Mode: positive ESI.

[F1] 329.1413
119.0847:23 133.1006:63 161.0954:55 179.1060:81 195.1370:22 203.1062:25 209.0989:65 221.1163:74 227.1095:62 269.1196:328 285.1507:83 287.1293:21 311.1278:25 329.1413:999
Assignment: Neutral losses: CO2 to 285.1507, C2H4O2 to 269.1196. Ranked ion formulas (unconfirmed): C16H25O5S+ (score 0.89, explains 90%). If right, neutral C16H24O5S, [M+H]+. If C16H25O5S+: peaks explained: 287.1293 C14H23O4S+, 285.1507 C15H25O3S+, 269.1196 C14H21O3S+, 227.1095 C12H19O2S+, 221.1163 C13H17O3+, 209.0989 C12H17OS+, 203.1062 C13H15O2+, 195.1370 C12H19O2+, 179.1060 C11H15O2+, 161.0954 C11H13O+, 133.1006 C10H13+, 119.0847 C9H11+. Retention time: 104 s.

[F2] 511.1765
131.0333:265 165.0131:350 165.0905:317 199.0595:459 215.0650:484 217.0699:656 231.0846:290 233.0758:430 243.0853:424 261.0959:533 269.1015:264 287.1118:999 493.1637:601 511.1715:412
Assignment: Neutral losses: H2O to 493.1637. Ranked ion formulas (unconfirmed): C19H31N2O14+ (score 0.81, explains 96%). If right, neutral C19H30N2O14, [M+H]+. If C19H31N2O14+: assigned ions: 493.1637 C19H29N2O13+, 287.1118 C13H19O7+, 269.1015 C13H17O6+, 261.0959 C11H17O7+, 243.0853 C11H15O6+, 233.0758 C8H13N2O6+, 231.0846 C10H15O6+, 217.0699 C9H13O6+, 215.0650 C8H11N2O5+, 199.0595 C9H11O5+, 165.0905 C10H13O2+, 165.0131 C3H5N2O6+, 131.0333 C5H7O4+. Retention time: 107 s.

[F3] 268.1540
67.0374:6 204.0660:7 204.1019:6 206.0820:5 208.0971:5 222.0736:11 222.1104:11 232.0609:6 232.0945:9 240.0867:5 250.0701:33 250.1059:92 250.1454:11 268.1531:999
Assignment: Tentative composition C14H22NO4+. The call may need more than this one scan. Retention time: 112 s.

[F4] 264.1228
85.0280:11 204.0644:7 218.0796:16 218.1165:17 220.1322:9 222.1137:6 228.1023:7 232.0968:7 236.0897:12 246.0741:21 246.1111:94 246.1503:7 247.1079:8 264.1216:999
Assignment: Likely formula C14H17NO4 ([M+H]+, ion C14H18NO4+). Retention time: 113 s.
Fragment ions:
264.1216 C14H18NO4+ (precursor)
246.1111 C14H16NO3+ (H2O lost)
236.0897 C12H14NO4+ (C2H4 lost)
220.1322 C13H18NO2+ (CO2 lost)
218.1165 C13H16NO2+ (CH2O2 lost)
218.0796 C12H12NO3+ (C2H6O lost)
204.0644 C11H10NO3+ (C3H8O lost)
85.0280 C4H5O2+

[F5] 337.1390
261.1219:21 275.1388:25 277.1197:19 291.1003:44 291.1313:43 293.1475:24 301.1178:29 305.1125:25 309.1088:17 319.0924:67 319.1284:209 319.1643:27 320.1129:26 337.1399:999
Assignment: Neutral losses: H2O to 319.1284, CH4O to 305.1125, 2 H2O to 301.1178, CO2 to 293.1475. Retention time: 120 s.

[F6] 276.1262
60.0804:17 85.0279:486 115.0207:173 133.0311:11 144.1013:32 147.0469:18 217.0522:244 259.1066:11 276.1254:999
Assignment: Tentative composition C12H22NO4S+. Retention time: 132 s.
Fragment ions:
276.1254 C12H22NO4S+ (precursor)
217.0522 C9H13O4S+ (C3H9N lost)
144.1013 C7H14NO2+
115.0207 C5H7OS+
85.0279 C4H5O2+

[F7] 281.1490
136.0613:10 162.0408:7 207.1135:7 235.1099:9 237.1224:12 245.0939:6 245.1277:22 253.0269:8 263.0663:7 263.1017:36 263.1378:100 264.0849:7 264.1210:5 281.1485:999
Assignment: Ion formula C14H21N2O4+; adduct and structure open. A better scan would help confirm this. Retention time: 132 s.
Fragment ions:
281.1485 C14H21N2O4+ (precursor)
264.1210 C14H18NO4+ (NH3 lost)
263.1378 C14H19N2O3+ (H2O lost)
245.1277 C14H17N2O2+ (2 H2O lost)
237.1224 C12H17N2O3+ (C2H4O lost)
Structure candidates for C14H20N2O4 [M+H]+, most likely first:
13% NCCCC(NC(Cc1ccccc1)C(=O)O)C(=O)O
7% 2,5-bis(propylamino)terephthalic acid, CCCNc1cc(C(=O)O)c(NCCC)cc1C(=O)O
80% none of these

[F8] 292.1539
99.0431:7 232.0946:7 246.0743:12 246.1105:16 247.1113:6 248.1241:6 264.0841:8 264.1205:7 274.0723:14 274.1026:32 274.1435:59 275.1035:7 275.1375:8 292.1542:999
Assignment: Tentative composition C16H22NO4+. Retention time: 133 s.

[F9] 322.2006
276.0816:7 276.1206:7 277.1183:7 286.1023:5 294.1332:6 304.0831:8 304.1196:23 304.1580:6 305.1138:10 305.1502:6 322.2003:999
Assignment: Tentative composition C18H28NO4+. A better scan would help confirm this. Retention time: 137 s.

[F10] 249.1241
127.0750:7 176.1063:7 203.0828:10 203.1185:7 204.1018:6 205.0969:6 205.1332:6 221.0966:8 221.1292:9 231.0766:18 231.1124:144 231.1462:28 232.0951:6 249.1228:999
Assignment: Likely formula C13H16N2O3 ([M+H]+, ion C13H17N2O3+). Retention time: 141 s.
Fragment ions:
249.1228 C13H17N2O3+ (precursor)
232.0951 C13H14NO3+ (NH3 lost)
231.1124 C13H15N2O2+ (H2O lost)
205.1332 C12H17N2O+ (CO2 lost)
205.0969 C11H13N2O2+ (C2H4O lost)
204.1018 C12H14NO2+ (CH3NO lost)
176.1063 C11H14NO+ (C2H3NO2 lost)
127.0750 C7H11O2+

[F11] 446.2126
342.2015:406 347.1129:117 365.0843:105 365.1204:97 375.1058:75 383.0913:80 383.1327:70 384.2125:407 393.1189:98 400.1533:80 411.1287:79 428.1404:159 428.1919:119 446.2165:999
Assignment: No confident match or formula. Retention time: 141 s.

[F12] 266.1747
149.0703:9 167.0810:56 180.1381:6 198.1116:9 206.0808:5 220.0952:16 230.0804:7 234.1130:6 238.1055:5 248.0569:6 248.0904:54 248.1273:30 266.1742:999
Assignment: Ion formula C15H24NO3+; adduct and structure open. A better scan would help confirm this. Retention time: 142 s.

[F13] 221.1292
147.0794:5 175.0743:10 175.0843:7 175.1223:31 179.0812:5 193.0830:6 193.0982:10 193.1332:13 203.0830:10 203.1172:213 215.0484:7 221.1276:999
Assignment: Neutral losses: H2O to 203.1172, CH2O2 to 175.1223. Retention time: 142 s.

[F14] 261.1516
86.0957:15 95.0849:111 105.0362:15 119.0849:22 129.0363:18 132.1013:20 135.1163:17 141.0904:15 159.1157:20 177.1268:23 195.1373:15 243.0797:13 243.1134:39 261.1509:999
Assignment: Small ions: 141.0904 C8H13O2+, 132.1013 C6H14NO2+, 95.0849 C7H11+. Retention time: 146 s.

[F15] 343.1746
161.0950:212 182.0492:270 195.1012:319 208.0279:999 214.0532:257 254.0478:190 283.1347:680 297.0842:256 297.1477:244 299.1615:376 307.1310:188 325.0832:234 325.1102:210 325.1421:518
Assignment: Reads as metal adduct ion. Retention time: 146 s.

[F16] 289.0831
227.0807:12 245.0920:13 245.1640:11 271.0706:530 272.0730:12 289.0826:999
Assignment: Ranked ion formulas (unconfirmed): C9H18N2NaO5S+ (score 0.08, explains 61%). Retention time: 148 s.

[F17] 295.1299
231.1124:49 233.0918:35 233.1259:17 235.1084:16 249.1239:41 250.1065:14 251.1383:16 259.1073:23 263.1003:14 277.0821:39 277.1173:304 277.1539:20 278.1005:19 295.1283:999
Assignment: Neutral losses: CH2O2 to 249.1239, CH2O2 + H2O to 231.1124. Retention time: 148 s.

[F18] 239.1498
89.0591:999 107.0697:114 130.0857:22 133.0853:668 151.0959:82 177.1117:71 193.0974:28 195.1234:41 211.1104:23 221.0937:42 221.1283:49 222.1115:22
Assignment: Small ions: 151.0959 C6H15O4+, 133.0853 C6H13O3+, 107.0697 C4H11O3+, 89.0591 C4H9O2+. Retention time: 149 s.

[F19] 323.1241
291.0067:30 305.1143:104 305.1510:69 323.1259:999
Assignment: Tentative composition C15H19N2O6+. A better scan would help confirm this. Retention time: 155 s.

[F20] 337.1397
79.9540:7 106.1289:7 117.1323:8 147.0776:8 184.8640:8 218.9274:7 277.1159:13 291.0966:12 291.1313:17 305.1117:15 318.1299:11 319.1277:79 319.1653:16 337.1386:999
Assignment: Reads as metal adduct ion. Retention time: 155 s.

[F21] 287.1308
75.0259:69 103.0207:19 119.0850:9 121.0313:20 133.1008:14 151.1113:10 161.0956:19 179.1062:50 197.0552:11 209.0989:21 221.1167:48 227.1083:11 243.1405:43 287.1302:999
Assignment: Neutral losses: CO2 to 243.1405, C2H4O2 to 227.1083. Ranked ion formulas (unconfirmed): C14H23O4S+ (score 0.89, explains 82%). If right, neutral C14H22O4S, [M+H]+. If C14H23O4S+: main product ions: 243.1405 C13H23O2S+, 227.1083 C12H19O2S+, 221.1167 C13H17O3+, 209.0989 C12H17OS+, 179.1062 C11H15O2+, 161.0956 C11H13O+, 151.1113 C10H15O+, 133.1008 C10H13+, 121.0313 C4H9O2S+, 119.0850 C9H11+, 103.0207 C4H7OS+, 75.0259 C3H7S+. Retention time: 156 s.

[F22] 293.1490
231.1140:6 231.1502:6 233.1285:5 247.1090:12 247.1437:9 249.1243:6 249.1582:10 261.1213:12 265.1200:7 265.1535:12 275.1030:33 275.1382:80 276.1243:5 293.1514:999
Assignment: Neutral losses: H2O to 275.1382, CO to 265.1535, CH4O to 261.1213, CO2 to 249.1582. Retention time: 160 s.

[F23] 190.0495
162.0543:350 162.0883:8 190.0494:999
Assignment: Tentatively Kynurenic acid, O=C(O)c1cc(=O)c2ccccc2[nH]1 (C10H7NO3, [M+H]+). Retention time: 165 s.
Fragment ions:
190.0494 C10H8NO3+ (precursor)
162.0543 C9H8NO2+ (CO lost)
Structure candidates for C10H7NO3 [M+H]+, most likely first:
61% Kynurenic acid, O=C(O)c1cc(=O)c2ccccc2[nH]1
5% 8-hydroxy-2-quinolinecarboxylic acid, O=C(O)c1ccc2cccc(O)c2n1
34% none of these

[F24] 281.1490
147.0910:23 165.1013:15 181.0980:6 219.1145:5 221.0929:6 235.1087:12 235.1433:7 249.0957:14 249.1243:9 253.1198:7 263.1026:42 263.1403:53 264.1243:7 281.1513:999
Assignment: Neutral losses: CH2O2 to 235.1433. Small ions: 165.1013 C9H13N2O+, 147.0910 C9H11N2+. Retention time: 168 s.

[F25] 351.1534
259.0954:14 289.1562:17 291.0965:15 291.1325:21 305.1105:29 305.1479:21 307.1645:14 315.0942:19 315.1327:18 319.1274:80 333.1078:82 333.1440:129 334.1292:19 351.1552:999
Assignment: Tentative composition C17H23N2O6+. Retention time: 169 s.

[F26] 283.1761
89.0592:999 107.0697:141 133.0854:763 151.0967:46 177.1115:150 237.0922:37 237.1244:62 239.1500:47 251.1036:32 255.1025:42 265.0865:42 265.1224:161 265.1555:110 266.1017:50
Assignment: Small ions: 133.0854 C6H13O3+, 107.0697 C4H11O3+, 89.0592 C4H9O2+. Ranked ion formulas (unconfirmed): C13H23N4O3+ (score 0.26, explains 47%). Retention time: 173 s.

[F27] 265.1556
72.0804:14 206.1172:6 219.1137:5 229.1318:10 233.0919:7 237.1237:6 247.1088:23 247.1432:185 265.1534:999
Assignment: Neutral losses: H2O to 247.1432. Small ions: 72.0804 C4H10N+. Retention time: 174 s.

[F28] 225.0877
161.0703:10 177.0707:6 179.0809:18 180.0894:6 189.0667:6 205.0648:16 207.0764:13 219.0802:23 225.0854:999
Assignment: Tentative composition C10H13N2O4+. Retention time: 175 s.

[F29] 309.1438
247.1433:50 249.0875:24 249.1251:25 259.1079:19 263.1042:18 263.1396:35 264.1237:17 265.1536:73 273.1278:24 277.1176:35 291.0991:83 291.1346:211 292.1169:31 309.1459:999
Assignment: Neutral losses: NH3 to 292.1169, CH4O to 277.1176, CO2 to 265.1536. Retention time: 177 s.

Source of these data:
Source given for the study: environmental samples
Mass spectrometer: LTQ Orbitrap Elite
Study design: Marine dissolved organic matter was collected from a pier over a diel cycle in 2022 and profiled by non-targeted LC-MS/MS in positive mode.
Setting: coastal pier, diel sampling
Material: seawater dissolved organic matter
Extract: PPL solid-phase extraction
Method: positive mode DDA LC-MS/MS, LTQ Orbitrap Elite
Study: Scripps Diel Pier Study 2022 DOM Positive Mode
Tags: DOM, Non-targeted LC-MS/MS, marine, diel
MassIVE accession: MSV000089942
